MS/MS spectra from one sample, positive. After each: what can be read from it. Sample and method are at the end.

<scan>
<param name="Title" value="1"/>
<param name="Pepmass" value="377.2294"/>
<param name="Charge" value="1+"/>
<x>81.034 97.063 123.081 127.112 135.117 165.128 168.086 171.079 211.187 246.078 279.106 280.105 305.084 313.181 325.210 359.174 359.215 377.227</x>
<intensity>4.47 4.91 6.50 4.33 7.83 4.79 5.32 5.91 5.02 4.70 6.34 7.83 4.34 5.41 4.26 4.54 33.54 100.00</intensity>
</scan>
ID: Small ions: 135.117 C10H15+, 127.112 C8H15O+.

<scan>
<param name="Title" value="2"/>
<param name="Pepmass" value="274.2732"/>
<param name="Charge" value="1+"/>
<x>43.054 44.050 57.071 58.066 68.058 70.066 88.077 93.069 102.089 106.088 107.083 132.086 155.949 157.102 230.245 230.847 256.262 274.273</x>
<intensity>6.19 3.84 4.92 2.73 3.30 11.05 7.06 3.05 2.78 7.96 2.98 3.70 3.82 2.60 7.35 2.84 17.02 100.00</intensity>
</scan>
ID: Tentatively Lauryldiethanolamine, CCCCCCCCCCCCN(CCO)CCO or a related isomer (C16H35NO2, [M+H]+).

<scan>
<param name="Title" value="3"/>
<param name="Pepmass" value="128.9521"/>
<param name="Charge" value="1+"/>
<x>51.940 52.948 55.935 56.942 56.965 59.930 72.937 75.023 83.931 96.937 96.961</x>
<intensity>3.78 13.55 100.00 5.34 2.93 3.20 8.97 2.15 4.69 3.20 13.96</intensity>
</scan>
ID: Likely inorganic or metal-containing ion.

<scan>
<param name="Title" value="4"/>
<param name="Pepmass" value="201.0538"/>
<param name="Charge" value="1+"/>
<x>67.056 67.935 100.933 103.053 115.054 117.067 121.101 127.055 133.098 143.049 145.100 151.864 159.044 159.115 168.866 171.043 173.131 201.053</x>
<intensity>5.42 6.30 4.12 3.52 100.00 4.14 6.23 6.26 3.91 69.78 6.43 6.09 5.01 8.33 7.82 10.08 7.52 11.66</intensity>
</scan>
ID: [M+H-H2O]+ of C12H10O4; best candidate, uncertain: Piperic Acid, O=C(O)C=CC=Cc1ccc2c(c1)OCO2. This spectrum alone may not be enough to confirm it.
Chance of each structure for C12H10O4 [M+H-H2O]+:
  Piperic Acid, O=C(O)C=CC=Cc1ccc2c(c1)OCO2 0.50
  something else 0.50
Peak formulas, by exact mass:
  m/z 115.054 C9H7+ (C3H2O3 lost)
  m/z 127.055 C10H7+ (C2H2O3 lost)
  m/z 143.049 C10H7O+ (C2H2O2 lost)
  m/z 159.044 C10H7O2+ (C2H2O lost)
  m/z 171.043 C11H7O2+ (CH2O lost)
  m/z 201.053 precursor

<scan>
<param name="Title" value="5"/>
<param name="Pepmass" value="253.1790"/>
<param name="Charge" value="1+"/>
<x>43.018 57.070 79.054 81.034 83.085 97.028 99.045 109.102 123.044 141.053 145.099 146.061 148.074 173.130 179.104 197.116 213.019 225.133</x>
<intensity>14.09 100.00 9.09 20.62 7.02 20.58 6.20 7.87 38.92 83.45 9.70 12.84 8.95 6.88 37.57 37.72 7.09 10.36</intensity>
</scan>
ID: Likely formula C15H24O3 ([M+H]+, ion C15H25O3+).
Chance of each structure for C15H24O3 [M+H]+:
  5,7-ditert-butyl-8-oxabicyclo[3.2.1]octane-3,6-dione, CC(C)(C)C1C(=O)C2(C(C)(C)C)CC(=O)CC1O2 0.09
  CC(C)(C)CC(=O)C=CC=CC(=O)OC(C)(C)C (in silico) 0.04
  something else 0.87
Peak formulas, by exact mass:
  m/z 43.018 C2H3O+
  m/z 57.070 C4H9+
  m/z 79.054 C6H7+
  m/z 83.085 C6H11+
  m/z 97.028 C5H5O2+
  m/z 109.102 C8H13+
  m/z 123.044 C7H7O2+
  m/z 197.116 C11H17O3+ (C4H8 lost)

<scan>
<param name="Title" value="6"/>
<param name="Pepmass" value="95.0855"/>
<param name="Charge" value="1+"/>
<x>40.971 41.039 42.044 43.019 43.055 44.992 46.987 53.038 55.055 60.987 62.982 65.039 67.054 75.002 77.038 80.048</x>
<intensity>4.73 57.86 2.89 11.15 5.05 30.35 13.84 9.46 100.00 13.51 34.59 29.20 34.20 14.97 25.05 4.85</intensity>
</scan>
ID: Best ion formula, uncertain: C7H11+. This spectrum alone may not be enough to confirm it.
Peak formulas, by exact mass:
  m/z 41.039 C3H5+ (C4H6 lost)
  m/z 43.055 C3H7+ (C4H4 lost)
  m/z 53.038 C4H5+ (C3H6 lost)
  m/z 55.055 C4H7+ (C3H4 lost)
  m/z 65.039 C5H5+ (C2H6 lost)
  m/z 67.054 C5H7+ (C2H4 lost)

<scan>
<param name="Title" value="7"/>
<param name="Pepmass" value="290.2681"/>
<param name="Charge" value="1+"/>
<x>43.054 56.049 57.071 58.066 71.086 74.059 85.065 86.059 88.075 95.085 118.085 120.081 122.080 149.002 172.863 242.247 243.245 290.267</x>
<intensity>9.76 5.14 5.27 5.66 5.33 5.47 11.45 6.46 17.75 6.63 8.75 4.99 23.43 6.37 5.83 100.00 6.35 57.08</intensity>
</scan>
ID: Best ion formula, uncertain: C16H36NO3+.
Peak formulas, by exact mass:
  m/z 43.054 C3H7+
  m/z 56.049 C3H6N+
  m/z 58.066 C3H8N+
  m/z 71.086 C5H11+
  m/z 74.059 C3H8NO+
  m/z 85.065 C5H9O+
  m/z 86.059 C4H8NO+
  m/z 88.075 C4H10NO+
  m/z 95.085 C7H11+
  m/z 122.080 C4H12NO3+
  m/z 242.247 C15H32NO+ (CH4O2 lost)
  m/z 290.267 precursor

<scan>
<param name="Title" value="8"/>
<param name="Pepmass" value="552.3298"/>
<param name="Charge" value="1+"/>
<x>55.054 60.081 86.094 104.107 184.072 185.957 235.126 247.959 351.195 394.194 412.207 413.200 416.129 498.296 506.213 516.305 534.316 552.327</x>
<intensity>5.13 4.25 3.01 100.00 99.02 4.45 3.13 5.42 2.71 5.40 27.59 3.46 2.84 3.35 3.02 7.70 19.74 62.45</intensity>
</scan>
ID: Tentatively the lipid LPC 18:2;O2 (C26H50NO9P, [M+H]+).
Peak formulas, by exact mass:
  m/z 55.054 C4H7+
  m/z 60.081 C3H10N+
  m/z 104.107 C5H14NO+
  m/z 184.072 C5H15NO4P+
  m/z 412.207 C17H35NO8P+
  m/z 516.305 C26H47NO7P+ (2 H2O lost)
  m/z 534.316 C26H49NO8P+ (H2O lost)
  m/z 552.327 precursor

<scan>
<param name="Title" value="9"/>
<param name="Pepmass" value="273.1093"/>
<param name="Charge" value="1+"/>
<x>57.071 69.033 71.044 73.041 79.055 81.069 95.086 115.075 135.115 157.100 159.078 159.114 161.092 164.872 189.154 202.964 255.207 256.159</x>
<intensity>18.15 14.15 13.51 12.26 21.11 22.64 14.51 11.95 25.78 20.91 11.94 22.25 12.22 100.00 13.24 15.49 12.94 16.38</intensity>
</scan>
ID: Small ions: 161.092 C6H13N2O3+, 95.086 C7H11+, 81.069 C6H9+, 79.055 C6H7+.

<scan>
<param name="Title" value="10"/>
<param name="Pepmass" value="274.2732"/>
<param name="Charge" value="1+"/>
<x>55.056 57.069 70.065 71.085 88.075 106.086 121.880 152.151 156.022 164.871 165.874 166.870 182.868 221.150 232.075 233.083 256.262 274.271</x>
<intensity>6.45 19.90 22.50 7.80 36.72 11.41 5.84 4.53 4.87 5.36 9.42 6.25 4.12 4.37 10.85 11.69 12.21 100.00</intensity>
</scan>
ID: Precursor loses H2O to 256.262. Small ions: 106.086 C4H12NO2+, 88.075 C4H10NO+, 71.085 C5H11+, 70.065 C4H8N+. Commonly read as 70.065 (proline immonium), though other structures fit.

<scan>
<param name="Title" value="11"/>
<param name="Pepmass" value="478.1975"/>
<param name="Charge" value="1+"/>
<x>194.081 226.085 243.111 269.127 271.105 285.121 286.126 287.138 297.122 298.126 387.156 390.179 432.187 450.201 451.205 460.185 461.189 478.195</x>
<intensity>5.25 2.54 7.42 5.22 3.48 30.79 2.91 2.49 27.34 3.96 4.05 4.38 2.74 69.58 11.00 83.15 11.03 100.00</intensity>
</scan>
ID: Likely formula C26H27N3O6 ([M+H]+, ion C26H28N3O6+). Class: Tetrapyrroles and derivatives.
Chance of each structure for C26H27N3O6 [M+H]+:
  C=CC1=C(C)C(=O)N=C1C=c1[nH]c(=Cc2[nH]c(C=O)c(C)c2CCC(=O)O)c(CCC(=O)O)c1C (in silico) 0.06
  C=CC1=C(C)C(C=c2[nH]c(=Cc3[nH]c(C=O)c(C)c3CCC(=O)O)c(CCC(=O)O)c2C)=NC1=O (in silico) 0.06
  something else 0.88
Peak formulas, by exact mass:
  m/z 194.081 C10H12NO3+
  m/z 269.127 C16H17N2O2+
  m/z 297.122 C17H17N2O3+
  m/z 387.156 C20H23N2O6+ (C6H5N lost)
  m/z 450.201 C25H28N3O5+ (CO lost)
  m/z 460.185 C26H26N3O5+ (H2O lost)
  m/z 478.195 precursor

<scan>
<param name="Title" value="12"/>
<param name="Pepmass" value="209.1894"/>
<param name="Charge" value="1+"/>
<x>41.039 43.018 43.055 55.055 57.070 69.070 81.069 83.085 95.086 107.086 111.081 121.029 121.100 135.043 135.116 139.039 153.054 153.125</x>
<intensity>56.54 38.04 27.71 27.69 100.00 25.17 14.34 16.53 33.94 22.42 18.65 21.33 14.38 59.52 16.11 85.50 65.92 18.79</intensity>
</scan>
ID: Likely formula C14H24O ([M+H]+, ion C14H25O+).
Peak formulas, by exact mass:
  m/z 41.039 C3H5+
  m/z 43.018 C2H3O+
  m/z 43.055 C3H7+
  m/z 55.055 C4H7+
  m/z 57.070 C4H9+
  m/z 69.070 C5H9+
  m/z 81.069 C6H9+
  m/z 83.085 C6H11+
  m/z 95.086 C7H11+
  m/z 107.086 C8H11+
  m/z 111.081 C7H11O+ (C7H14 lost)
  m/z 121.100 C9H13+ (C5H12O lost)
  m/z 135.116 C10H15+ (C4H10O lost)

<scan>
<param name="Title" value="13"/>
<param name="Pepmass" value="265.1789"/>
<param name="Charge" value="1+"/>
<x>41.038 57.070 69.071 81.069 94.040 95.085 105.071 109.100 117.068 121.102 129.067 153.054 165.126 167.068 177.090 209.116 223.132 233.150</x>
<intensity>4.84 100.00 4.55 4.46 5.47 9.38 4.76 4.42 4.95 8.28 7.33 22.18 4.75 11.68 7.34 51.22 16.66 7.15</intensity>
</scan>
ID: Likely formula C16H24O3 ([M+H]+, ion C16H25O3+).
Peak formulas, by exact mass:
  m/z 41.038 C3H5+
  m/z 57.070 C4H9+
  m/z 81.069 C6H9+
  m/z 95.085 C7H11+
  m/z 153.054 C8H9O3+
  m/z 165.126 C11H17O+
  m/z 177.090 C11H13O2+ (C5H12O lost)
  m/z 209.116 C12H17O3+ (C4H8 lost)
  m/z 223.132 C13H19O3+ (C3H6 lost)

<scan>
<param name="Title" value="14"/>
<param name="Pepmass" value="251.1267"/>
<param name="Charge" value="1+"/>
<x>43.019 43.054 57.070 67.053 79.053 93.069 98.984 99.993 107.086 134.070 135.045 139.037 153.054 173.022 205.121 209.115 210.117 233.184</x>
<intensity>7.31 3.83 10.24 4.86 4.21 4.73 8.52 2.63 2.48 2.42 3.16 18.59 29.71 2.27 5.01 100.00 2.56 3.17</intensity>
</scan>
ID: Precursor loses C2H2O to 209.115. Small ions: 57.070 C4H9+.

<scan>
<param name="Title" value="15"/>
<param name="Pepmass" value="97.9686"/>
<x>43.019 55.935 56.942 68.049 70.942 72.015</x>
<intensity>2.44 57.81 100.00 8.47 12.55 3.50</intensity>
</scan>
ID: Likely inorganic or metal-containing ion.

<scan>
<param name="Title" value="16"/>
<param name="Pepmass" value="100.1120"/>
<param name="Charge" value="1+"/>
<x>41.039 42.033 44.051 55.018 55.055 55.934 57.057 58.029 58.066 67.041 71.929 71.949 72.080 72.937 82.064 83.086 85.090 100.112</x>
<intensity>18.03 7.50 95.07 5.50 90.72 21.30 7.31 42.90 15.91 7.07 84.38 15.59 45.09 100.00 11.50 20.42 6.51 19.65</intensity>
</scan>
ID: Likely formula C6H13N ([M+H]+, ion C6H14N+).

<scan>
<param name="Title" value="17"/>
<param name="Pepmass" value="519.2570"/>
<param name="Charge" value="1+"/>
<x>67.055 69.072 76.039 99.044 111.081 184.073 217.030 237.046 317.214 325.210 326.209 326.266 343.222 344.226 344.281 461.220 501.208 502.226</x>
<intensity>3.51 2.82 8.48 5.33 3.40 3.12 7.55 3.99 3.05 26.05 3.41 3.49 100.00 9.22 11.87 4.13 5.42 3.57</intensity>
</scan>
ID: Small ions: 99.044 C5H7O2+, 76.039 C2H6NO2+.

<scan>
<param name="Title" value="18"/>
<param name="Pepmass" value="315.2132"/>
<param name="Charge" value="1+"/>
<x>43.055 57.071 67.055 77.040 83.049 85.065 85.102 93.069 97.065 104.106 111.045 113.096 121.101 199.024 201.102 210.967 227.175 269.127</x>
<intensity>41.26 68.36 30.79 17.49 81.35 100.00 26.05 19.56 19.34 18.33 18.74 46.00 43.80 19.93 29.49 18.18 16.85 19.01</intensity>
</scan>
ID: Small ions: 121.101 C9H13+, 113.096 C7H13O+, 104.106 C5H14NO+, 97.065 C6H9O+, 93.069 C7H9+, 85.102 C6H13+, 43.055 C3H7+. Commonly read as 104.106 (choline), though other structures fit.

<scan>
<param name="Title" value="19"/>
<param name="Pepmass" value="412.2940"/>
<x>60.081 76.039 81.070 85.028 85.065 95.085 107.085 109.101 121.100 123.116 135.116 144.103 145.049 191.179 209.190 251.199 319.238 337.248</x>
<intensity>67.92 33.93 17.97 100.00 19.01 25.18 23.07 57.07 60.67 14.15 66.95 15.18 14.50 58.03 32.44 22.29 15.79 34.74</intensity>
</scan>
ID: Small ions: 135.116 C10H15+, 121.100 C9H13+, 109.101 C8H13+, 107.085 C8H11+, 95.085 C7H11+, 85.065 C5H9O+, 85.028 C4H5O2+, 81.070 C6H9+, 76.039 C2H6NO2+, 60.081 C3H10N+. Commonly read as 85.028 (the acylcarnitine marker), though other structures fit.

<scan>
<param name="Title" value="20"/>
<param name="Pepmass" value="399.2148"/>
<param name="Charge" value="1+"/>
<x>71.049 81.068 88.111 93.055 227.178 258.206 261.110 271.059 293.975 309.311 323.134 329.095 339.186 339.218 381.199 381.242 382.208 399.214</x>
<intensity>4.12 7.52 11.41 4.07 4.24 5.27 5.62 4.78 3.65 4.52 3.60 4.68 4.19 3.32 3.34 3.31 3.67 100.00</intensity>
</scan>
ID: Best ion formula, uncertain: C22H32NaO5+. This ion alone may not settle the call.

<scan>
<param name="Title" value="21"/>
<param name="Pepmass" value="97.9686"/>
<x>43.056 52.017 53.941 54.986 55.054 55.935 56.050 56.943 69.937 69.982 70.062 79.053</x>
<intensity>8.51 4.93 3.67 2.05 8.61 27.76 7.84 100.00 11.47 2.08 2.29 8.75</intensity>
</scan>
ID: Likely inorganic or metal-containing ion.

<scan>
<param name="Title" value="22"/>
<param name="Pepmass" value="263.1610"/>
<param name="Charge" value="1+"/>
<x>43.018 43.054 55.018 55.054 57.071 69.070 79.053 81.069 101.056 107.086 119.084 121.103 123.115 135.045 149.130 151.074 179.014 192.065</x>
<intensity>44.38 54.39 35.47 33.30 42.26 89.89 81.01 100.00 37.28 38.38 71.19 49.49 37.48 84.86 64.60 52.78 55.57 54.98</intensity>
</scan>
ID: Best ion formula, uncertain: C14H24NaO3+. This spectrum alone may not be enough to confirm it.

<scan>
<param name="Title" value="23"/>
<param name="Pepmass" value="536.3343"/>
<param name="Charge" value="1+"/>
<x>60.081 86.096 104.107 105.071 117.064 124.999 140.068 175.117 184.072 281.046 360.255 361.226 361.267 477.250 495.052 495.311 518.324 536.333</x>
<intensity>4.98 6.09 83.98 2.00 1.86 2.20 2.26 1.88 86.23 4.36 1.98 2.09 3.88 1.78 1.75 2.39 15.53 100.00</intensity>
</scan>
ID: Tentatively the lipid LPC 18:2;O (C26H50NO8P, [M+H]+).
Peak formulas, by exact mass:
  m/z 60.081 C3H10N+
  m/z 86.096 C5H12N+
  m/z 104.107 C5H14NO+
  m/z 184.072 C5H15NO4P+
  m/z 518.324 C26H49NO7P+ (H2O lost)
  m/z 536.333 precursor

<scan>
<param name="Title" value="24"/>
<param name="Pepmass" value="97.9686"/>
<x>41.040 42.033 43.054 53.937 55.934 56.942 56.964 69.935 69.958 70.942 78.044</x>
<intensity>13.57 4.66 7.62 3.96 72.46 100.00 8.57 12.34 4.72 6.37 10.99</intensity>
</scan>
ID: Likely inorganic or metal-containing ion.

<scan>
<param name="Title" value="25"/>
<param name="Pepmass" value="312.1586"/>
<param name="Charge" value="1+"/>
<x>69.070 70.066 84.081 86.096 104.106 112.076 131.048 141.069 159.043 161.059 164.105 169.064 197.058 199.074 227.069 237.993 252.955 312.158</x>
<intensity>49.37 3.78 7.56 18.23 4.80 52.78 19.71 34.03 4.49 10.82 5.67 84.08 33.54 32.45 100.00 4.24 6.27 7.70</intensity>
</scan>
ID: [M+H]+ of C19H21NO3, probably Piperettine, O=C(C=CC=CC=Cc1ccc2c(c1)OCO2)N1CCCCC1. Class: Benzodioxoles.
Chance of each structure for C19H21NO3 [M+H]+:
  Piperettine, O=C(C=CC=CC=Cc1ccc2c(c1)OCO2)N1CCCCC1 0.71
  something else 0.29
Peak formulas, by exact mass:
  m/z 69.070 C5H9+
  m/z 84.081 C5H10N+ tetrahydropyridinium (piperidine type)
  m/z 86.096 C5H12N+
  m/z 112.076 C6H10NO+
  m/z 131.048 C9H7O+
  m/z 141.069 C11H9+
  m/z 159.043 C10H7O2+
  m/z 161.059 C10H9O2+
  m/z 169.064 C12H9O+
  m/z 199.074 C13H11O2+
  m/z 227.069 C14H11O3+ (C5H11N lost)
  m/z 312.158 precursor

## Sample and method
Source: Homo sapiens
Mass spectrometer: 6545 Q-TOF LC/MS
Project: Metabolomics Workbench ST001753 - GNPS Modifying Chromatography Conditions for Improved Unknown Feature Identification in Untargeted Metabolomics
Tags: GNPS
Repository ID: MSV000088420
